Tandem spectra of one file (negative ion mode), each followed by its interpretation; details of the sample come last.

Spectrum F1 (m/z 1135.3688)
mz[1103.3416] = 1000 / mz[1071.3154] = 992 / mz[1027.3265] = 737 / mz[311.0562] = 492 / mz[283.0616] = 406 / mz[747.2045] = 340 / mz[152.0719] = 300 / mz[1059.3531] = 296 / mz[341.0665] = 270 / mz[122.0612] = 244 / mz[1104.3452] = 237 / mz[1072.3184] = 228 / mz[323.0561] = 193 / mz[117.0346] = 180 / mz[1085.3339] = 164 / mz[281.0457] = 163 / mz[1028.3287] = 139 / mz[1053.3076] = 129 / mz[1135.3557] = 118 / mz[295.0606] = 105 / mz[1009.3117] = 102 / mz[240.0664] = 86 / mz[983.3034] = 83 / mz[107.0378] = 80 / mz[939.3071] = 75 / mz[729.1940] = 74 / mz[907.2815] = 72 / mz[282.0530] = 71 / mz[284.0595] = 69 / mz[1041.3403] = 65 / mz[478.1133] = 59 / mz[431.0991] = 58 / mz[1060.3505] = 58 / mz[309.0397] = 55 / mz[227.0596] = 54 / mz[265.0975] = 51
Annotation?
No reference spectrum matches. No confident formula. Losses from the precursor: CH4O to 1103.3416. Small ions: 152.0719 C8H10NO2-, 122.0612 C7H8NO-. Collision energy 27.5.

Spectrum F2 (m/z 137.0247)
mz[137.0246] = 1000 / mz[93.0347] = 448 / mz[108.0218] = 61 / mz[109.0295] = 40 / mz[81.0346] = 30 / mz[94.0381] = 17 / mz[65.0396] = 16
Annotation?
Tentative composition C7H5O3-. This spectrum alone may not be enough to confirm it. Collision energy 27.5.
Structure candidates for C7H6O3 [M-H]-, most likely first: 18% Salicylic acid, O=C(O)c1ccccc1O | 9% 4-Hydroxybenzoic acid, O=C(O)c1ccc(O)cc1 | 6% 3-hydroxybenzoic acid, O=C(O)c1cccc(O)c1 | 4% 3,4-Dihydroxybenzaldehyde, O=Cc1ccc(O)c(O)c1 | 63% none of these
Peak assignments: m/z 81.0346 C5H5O- loss of C2O2 | m/z 93.0347 C6H5O- loss of CO2 | m/z 108.0218 C6H4O2-• | m/z 109.0295 C6H5O2- loss of CO | m/z 137.0246 precursor

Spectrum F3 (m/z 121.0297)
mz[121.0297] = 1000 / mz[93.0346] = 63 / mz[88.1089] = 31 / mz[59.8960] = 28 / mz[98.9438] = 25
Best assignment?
Ion C7H5O2-, likely [M-H]- of C7H6O2; structure open. Collision energy 27.5.

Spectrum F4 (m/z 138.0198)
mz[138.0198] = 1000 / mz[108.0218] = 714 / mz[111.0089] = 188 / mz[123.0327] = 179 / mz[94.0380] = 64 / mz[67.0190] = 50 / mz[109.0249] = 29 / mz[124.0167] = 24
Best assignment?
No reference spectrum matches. Candidate ion formulas, none certain: C6H4NO3- (68% of fragment height). The first would be C6H5NO3 as [M-H]-. If C6H4NO3-: fragments: 111.0089 C5H3O3-, 67.0190 C4H3O-. Losses from the precursor: HCN to 111.0089. Collision energy 27.5.

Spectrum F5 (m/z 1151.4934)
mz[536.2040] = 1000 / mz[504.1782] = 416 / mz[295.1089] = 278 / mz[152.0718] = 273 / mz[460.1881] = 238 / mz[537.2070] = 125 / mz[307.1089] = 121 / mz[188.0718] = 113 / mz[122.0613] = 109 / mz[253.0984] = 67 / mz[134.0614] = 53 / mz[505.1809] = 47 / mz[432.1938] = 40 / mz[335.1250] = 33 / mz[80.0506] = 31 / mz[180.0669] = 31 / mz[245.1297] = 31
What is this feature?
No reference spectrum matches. No confident formula. Small ions: 152.0718 C8H10NO2-, 122.0613 C7H8NO-. Collision energy 27.5.

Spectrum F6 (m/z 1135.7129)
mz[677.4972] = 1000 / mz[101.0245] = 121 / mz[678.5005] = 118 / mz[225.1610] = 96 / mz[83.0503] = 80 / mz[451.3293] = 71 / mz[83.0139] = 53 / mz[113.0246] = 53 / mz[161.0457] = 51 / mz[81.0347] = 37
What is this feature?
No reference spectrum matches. No confident formula. Small ions: 161.0457 C6H9O5-, 113.0246 C5H5O3-, 101.0245 C4H5O3-, 83.0503 C5H7O-, 83.0139 C4H3O2-. Collision energy 27.5.

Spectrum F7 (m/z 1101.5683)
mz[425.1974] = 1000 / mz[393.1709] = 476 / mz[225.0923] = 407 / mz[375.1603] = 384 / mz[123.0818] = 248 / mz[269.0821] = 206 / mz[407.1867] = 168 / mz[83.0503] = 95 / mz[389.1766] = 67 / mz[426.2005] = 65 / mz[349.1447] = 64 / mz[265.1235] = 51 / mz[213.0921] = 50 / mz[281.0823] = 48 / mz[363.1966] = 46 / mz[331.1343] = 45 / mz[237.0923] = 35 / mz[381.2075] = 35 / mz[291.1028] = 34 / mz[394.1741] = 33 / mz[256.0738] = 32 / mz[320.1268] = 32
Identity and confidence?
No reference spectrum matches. No confident formula. Small ions: 123.0818 C8H11O-, 83.0503 C5H7O-. Collision energy 27.5.

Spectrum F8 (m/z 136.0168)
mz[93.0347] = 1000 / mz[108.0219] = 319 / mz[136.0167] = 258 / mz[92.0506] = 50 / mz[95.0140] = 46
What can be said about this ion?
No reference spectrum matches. No confident formula. Losses from the precursor: CO to 108.0219. Collision energy 27.5.

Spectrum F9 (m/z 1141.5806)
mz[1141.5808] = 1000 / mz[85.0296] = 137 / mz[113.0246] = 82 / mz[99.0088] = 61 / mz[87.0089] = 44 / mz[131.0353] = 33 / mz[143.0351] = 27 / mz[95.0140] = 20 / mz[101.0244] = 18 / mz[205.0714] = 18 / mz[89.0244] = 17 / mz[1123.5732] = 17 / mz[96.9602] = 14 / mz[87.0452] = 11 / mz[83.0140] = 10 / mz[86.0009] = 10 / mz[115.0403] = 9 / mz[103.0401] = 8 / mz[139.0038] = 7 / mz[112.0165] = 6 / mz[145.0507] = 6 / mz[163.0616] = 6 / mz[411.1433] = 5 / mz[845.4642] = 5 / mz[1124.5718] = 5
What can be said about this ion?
Tentative composition C57H89O23-. Collision energy 27.5.
Peak assignments: m/z 83.0140 C4H3O2- | m/z 85.0296 C4H5O2- | m/z 87.0089 C3H3O3- | m/z 87.0452 C4H7O2- | m/z 89.0244 C3H5O3- | m/z 95.0140 C5H3O2- | m/z 99.0088 C4H3O3- | m/z 101.0244 C4H5O3- | m/z 103.0401 C4H7O3- | m/z 113.0246 C5H5O3- | m/z 115.0403 C5H7O3- | m/z 131.0353 C5H7O4- | m/z 143.0351 C6H7O4- | m/z 145.0507 C6H9O4- | m/z 163.0616 C6H11O5- | m/z 205.0714 C8H13O6- | m/z 1123.5732 C57H87O22- loss of H2O | m/z 1141.5808 precursor

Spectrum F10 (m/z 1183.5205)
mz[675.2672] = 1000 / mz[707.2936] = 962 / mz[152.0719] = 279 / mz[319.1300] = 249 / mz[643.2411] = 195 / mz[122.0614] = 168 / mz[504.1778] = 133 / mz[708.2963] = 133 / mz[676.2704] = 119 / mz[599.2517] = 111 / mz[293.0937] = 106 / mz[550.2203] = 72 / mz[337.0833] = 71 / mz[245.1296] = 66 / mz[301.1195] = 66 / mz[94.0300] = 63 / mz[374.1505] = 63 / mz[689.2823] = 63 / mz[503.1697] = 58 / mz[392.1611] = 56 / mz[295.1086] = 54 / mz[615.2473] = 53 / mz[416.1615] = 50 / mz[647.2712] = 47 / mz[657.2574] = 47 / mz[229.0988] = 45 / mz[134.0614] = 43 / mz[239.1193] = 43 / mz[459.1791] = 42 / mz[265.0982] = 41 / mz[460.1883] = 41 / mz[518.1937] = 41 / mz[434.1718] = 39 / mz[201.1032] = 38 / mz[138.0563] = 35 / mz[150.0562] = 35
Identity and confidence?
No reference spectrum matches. No confident formula. Small ions: 152.0719 C8H10NO2-, 122.0614 C7H8NO-, 94.0300 C5H4NO-. Collision energy 27.5.

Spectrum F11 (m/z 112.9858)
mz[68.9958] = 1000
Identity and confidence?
Likely Trifluoroacetic acid, O=C(O)C(F)(F)F (C2HF3O2, [M-H]-). Likely class: Carboxylic acids and derivatives. Collision energy 27.5.
Structure candidates for C2HF3O2 [M-H]-, most likely first: 82% Trifluoroacetic acid, O=C(O)C(F)(F)F | 18% none of these
Peak assignments: m/z 68.9958 CF3- loss of CO2

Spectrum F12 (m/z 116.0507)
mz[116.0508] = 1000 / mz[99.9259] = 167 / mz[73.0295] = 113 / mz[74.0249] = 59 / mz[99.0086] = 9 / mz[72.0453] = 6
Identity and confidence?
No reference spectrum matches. No confident formula. Collision energy 27.5.

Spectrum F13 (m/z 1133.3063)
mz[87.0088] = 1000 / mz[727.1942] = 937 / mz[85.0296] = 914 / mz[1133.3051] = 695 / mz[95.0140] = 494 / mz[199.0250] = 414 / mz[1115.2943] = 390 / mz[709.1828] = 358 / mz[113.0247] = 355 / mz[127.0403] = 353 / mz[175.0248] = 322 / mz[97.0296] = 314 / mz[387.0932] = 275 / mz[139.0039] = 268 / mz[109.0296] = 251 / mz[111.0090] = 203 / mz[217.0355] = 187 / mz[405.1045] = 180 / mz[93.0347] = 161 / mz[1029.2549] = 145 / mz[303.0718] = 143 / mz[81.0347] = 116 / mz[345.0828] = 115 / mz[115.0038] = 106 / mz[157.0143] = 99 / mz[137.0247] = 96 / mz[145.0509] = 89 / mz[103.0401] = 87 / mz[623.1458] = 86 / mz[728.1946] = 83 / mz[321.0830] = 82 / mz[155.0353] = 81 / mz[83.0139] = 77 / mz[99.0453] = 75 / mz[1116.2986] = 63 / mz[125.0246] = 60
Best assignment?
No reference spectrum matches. No confident formula. Losses from the precursor: H2O to 1115.2943. Small ions: 157.0143 C6H5O5-, 155.0353 C7H7O4-, 145.0509 C6H9O4-, 127.0403 C6H7O3-, 125.0246 C6H5O3-, 115.0038 C4H3O4-, 113.0247 C5H5O3-, 111.0090 C5H3O3-, 109.0296 C6H5O2-, 103.0401 C4H7O3-, 99.0453 C5H7O2-, 97.0296 C5H5O2-, 95.0140 C5H3O2-, 93.0347 C6H5O-, 87.0088 C3H3O3-, 85.0296 C4H5O2-, 83.0139 C4H3O2-, 81.0347 C5H5O-. Often a marker: 113.0247 (hexuronic acid or hexose fragment), 93.0347 (phenolate); isomers are possible. Collision energy 27.5.

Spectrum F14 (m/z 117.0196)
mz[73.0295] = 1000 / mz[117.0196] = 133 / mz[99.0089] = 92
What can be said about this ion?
Likely Succinic acid, O=C(O)CCC(=O)O (C4H6O4, [M-H]-). Collision energy 27.5.
Structure candidates for C4H6O4 [M-H]-, most likely first: 78% Succinic acid, O=C(O)CCC(=O)O | 22% none of these
Peak assignments: m/z 73.0295 C3H5O2- loss of CO2 | m/z 99.0089 C4H3O3- loss of H2O | m/z 117.0196 precursor

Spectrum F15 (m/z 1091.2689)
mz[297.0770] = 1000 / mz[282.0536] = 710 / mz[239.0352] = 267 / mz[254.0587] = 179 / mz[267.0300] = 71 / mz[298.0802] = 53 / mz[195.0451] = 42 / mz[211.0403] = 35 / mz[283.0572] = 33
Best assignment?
Tentative composition C52H51O26-. Collision energy 27.5.
Structure candidates for C26H26O13 [2M-H]-, most likely first: 30% 6''-O-Malonylwistin, COc1ccc(-c2coc3cc(OC4OC(COC(=O)CC(=O)O)C(O)C(O)C4O)c(OC)cc3c2=O)cc1 | 70% none of these
Peak assignments: m/z 195.0451 C13H7O2- | m/z 254.0587 C15H10O4-• | m/z 282.0536 C16H10O5-• | m/z 297.0770 C17H13O5-

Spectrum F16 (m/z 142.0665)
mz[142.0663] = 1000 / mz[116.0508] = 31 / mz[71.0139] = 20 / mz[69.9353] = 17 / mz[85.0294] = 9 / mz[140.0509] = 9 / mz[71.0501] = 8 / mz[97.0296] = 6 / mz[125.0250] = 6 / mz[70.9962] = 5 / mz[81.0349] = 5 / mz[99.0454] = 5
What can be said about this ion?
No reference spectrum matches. No confident formula. Small ions: 140.0509 C10H6N-, 116.0508 C8H6N-. Collision energy 27.5.

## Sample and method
Source given for the study: Amorpha fruticosa
MS platform: Q Exactive
Data set: Reference metabolome of Amorpha fruticosa, several tissues, redundant spectra removed
